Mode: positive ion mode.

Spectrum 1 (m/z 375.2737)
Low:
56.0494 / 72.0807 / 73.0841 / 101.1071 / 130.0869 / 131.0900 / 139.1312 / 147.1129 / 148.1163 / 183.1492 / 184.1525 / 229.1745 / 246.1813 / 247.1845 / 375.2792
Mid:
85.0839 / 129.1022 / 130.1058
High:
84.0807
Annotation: By mass alone: 147.1129 C6H15N2O2+, 129.1022 C6H13N2O+, 84.0807 C5H10N+, 72.0807 C4H10N+. Formula: undetermined. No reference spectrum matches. The spectrum may be mixed. Observed at 16.0 min. CE 50.

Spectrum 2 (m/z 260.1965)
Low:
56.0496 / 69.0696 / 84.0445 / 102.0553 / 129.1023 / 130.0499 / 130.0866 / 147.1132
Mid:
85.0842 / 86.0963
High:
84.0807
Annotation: [M+H]+ of C12H25N3O3; probably H-Lys-Leu-OH, CC(C)CC(NC(=O)C(N)CCCCN)C(=O)O or a near isomer. Likely class: Carboxylic acids and derivatives. Confidence 0.72. Observed at 16.0 min. CE 50.
Candidates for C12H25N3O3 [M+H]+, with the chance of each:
- Lysyl-Isoleucine, CCC(C)C(NC(=O)C(N)CCCCN)C(=O)O (9%)
- isoleucyl-lysine, CCC(C)C(N)C(=O)NC(CCCCN)C(=O)O (5%)
- H-Lys-Leu-OH, CC(C)CC(NC(=O)C(N)CCCCN)C(=O)O (5%)
- 6-amino-2-(2-aminohexanoylamino)hexanoic acid, CCCCC(N)C(=O)NC(CCCCN)C(=O)O (3%)
- not listed (78%)
Peak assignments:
- 147.1132: C6H15N2O2+
- 130.0866: C6H12NO2+
- 129.1023: C6H13N2O+
- 102.0553: C4H8NO2+
- 86.0963: C5H12N+
- 84.0807: C5H10N+
- 84.0445: C4H6NO+
- 56.0496: C3H6N+

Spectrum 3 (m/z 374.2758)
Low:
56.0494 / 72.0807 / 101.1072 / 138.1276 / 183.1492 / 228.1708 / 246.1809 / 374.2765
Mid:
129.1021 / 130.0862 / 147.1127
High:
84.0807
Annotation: Tentatively lysylvalyllysine, CC(C)C(NC(=O)C(N)CCCCN)C(=O)NC(CCCCN)C(=O)O or a related isomer (C17H35N5O4, [M+H]+). Confidence 0.52. Observed at 16.0 min. CE 50.
Candidates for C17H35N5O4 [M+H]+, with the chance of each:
- lysylvalyllysine, CC(C)C(NC(=O)C(N)CCCCN)C(=O)NC(CCCCN)C(=O)O (52%)
- not listed (48%)
Peak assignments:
- 374.2765: C17H36N5O4+ (precursor)
- 246.1809: C11H24N3O3+
- 183.1492: C10H19N2O+
- 147.1127: C6H15N2O2+
- 130.0862: C6H12NO2+
- 129.1021: C6H13N2O+
- 84.0807: C5H10N+
- 72.0807: C4H10N+

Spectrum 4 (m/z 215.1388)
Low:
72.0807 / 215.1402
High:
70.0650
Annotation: [M+H]+ of C10H18N2O3; probably H-Pro-Val-OH, CC(C)C(NC(=O)C1CCCN1)C(=O)O or a near isomer. Likely class: Carboxylic acids and derivatives. Confidence 0.78. Observed at 16.0 min. CE 50.
Candidates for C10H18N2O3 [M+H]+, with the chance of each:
- H-Pro-Val-OH, CC(C)C(NC(=O)C1CCCN1)C(=O)O (78%)
- not listed (22%)
Peak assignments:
- 215.1402: C10H19N2O3+ (precursor)
- 70.0650: C4H8N+

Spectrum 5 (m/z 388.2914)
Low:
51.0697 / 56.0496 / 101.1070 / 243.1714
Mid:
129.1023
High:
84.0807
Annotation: Likely formula C18H37N5O4 ([M+H]+, ion C18H38N5O4+). Confidence 0.97. Observed at 16.0 min. CE 50.
Candidates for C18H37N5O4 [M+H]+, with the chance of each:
- lysylleucyllysine, CC(C)CC(NC(=O)C(N)CCCCN)C(=O)NC(CCCCN)C(=O)O (13%)
- leucyllysyllysine, CC(C)CC(N)C(=O)NC(CCCCN)C(=O)NC(CCCCN)C(=O)O (4%)
- lysylisoleucyllysine, CCC(C)C(NC(=O)C(N)CCCCN)C(=O)NC(CCCCN)C(=O)O (4%)
- not listed (79%)
Peak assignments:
- 129.1023: C6H13N2O+
- 101.1070: C5H13N2+
- 84.0807: C5H10N+

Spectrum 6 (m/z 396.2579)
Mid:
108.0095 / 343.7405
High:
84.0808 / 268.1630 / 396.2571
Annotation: Likely formula C17H35N5O4 ([M+Na]+, ion C17H35N5NaO4+). A better scan would help confirm this. Confidence 0.92. Observed at 16.0 min. CE 50.
Candidates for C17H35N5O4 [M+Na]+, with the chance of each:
- lysylvalyllysine, CC(C)C(NC(=O)C(N)CCCCN)C(=O)NC(CCCCN)C(=O)O (22%)
- not listed (78%)
Peak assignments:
- 396.2571: C17H35N5NaO4+ (precursor)
- 268.1630: C11H23N3NaO3+
- 84.0808: C5H10N+

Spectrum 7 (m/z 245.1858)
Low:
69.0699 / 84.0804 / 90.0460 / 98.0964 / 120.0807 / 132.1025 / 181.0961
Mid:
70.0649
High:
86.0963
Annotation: Tentatively H-Leu-Ile-OH, CCC(C)C(NC(=O)C(N)CC(C)C)C(=O)O or a related isomer (C12H24N2O3, [M+H]+). Likely class: Carboxylic acids and derivatives. Confidence 0.57. Observed at 16.0 min. CE 50.
Peak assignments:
- 120.0807: C8H10N+
- 86.0963: C5H12N+
- 70.0649: C4H8N+
- 69.0699: C5H9+

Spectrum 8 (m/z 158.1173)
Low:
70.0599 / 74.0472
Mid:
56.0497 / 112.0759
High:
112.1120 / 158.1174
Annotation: Likely formula C8H15NO2 ([M+H]+, ion C8H16NO2+). Likely class: Carboxylic acids and derivatives. Confidence 0.88. Observed at 16.0 min. CE 50.
Peak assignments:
- 158.1174: C8H16NO2+ (precursor)
- 112.1120: C7H14N+ loss of CH2O2
- 112.0759: C6H10NO+ loss of C2H6O
- 56.0497: C3H6N+

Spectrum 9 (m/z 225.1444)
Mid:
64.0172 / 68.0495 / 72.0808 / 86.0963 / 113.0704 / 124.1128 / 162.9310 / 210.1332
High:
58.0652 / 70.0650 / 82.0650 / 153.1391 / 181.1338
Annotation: By mass alone: 86.0963 C5H12N+, 72.0808 C4H10N+, 58.0652 C3H8N+. Formula: undetermined. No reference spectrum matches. Observed at 16.0 min. CE 50.

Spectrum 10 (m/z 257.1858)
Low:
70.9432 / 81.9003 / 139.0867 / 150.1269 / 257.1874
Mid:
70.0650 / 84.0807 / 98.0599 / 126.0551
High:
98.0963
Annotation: Ion formula probably C13H25N2O3+. Confidence 0.83. The spectrum may be mixed. Observed at 16.0 min. CE 50.
Peak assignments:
- 257.1874: C13H25N2O3+ (precursor)
- 150.1269: C10H16N+
- 139.0867: C7H11N2O+
- 126.0551: C6H8NO2+
- 98.0963: C6H12N+
- 98.0599: C5H8NO+
- 84.0807: C5H10N+
- 70.0650: C4H8N+

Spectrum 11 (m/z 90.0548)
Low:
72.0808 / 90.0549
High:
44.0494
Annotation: Likely formula C3H7NO2 ([M+H]+, ion C3H8NO2+). Confidence 0.83. Observed at 16.0 min. CE 50.
Candidates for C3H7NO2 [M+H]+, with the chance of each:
- Alanine, CC(N)C(=O)O (34%)
- Sarcosine, CNCC(=O)O (3%)
- not listed (63%)
Peak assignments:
- 90.0549: C3H8NO2+ (precursor)
- 44.0494: C2H6N+ loss of CH2O2

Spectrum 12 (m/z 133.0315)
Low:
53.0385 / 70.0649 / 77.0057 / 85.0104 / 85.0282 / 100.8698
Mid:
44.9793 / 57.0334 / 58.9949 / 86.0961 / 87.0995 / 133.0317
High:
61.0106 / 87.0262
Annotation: Mass differences fit CH2O2 to 87.0262. By mass alone: 85.0282 C4H5O2+, 57.0334 C3H5O+, 53.0385 C4H5+. Formula: undetermined. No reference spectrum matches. Observed at 16.0 min. CE 50.

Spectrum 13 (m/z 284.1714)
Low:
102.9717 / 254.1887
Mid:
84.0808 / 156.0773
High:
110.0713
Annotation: [M+H]+ of C12H21N5O3; probably lysylhistidine, NCCCCC(N)C(=O)NC(Cc1cnc[nH]1)C(=O)O or a near isomer. Likely class: Carboxylic acids and derivatives. Confidence 0.71. Observed at 16.0 min. CE 50.
Candidates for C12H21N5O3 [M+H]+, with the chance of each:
- lysylhistidine, NCCCCC(N)C(=O)NC(Cc1cnc[nH]1)C(=O)O (71%)
- not listed (29%)
Peak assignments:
- 156.0773: C6H10N3O2+
- 110.0713: C5H8N3+
- 84.0808: C5H10N+

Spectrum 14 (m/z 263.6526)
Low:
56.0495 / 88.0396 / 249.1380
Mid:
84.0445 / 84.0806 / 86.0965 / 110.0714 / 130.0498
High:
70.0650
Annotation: Formula: undetermined. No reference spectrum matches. The spectrum may be mixed. Observed at 16.0 min. CE 50.

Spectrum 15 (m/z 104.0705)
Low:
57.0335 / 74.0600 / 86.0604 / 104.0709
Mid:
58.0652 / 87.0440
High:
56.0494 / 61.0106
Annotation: Likely formula C4H9NO2 ([M+H]+, ion C4H10NO2+). Confidence 0.86. Observed at 16.0 min. CE 50.
Candidates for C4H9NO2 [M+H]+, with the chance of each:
- (3-aminooxetan-3-yl)methanol, NC1(CO)COC1 (11%)
- not listed (89%)
Peak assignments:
- 104.0709: C4H10NO2+ (precursor)
- 87.0440: C4H7O2+ loss of NH3
- 74.0600: C3H8NO+ loss of CH2O
- 58.0652: C3H8N+ loss of CH2O2
- 57.0335: C3H5O+ loss of CH5NO
- 56.0494: C3H6N+ loss of CH4O2

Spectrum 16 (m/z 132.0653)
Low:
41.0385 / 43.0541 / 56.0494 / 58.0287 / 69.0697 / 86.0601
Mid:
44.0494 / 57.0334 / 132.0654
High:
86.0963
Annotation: The ion is C5H10NO3+. Some main peaks are unassigned, so the spectrum may be mixed. The spectrum may be mixed. Observed at 16.0 min. CE 50.

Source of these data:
Organism or sample type: Escherichia coli
MS platform: Thermo Orbitrap Exploris 240
Run details: material: culture supernatant; time: 0 h; strain: clinical isolate; treatment: untreated growth control
Project: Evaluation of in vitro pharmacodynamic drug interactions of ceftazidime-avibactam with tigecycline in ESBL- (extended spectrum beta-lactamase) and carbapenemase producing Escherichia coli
